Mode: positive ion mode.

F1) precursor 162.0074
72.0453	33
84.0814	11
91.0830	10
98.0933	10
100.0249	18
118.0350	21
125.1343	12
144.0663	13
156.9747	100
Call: No annotation. RT 1.6 min.

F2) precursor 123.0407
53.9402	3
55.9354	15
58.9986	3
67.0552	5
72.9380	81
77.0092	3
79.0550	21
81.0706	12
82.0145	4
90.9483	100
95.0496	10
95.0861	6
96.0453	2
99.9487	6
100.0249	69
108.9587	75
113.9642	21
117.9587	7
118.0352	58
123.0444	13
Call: Unassigned. RT 1.6 min.

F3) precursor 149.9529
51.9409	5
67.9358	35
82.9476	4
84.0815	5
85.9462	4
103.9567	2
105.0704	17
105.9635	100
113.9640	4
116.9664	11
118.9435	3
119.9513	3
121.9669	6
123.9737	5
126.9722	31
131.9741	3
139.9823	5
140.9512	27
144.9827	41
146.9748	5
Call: Likely inorganic or metal-containing ion. RT 1.6 min.

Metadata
Mass spectrometer: Q Exactive
Material: sewage sludge
Method: iterative inclusion list acquisition
Project: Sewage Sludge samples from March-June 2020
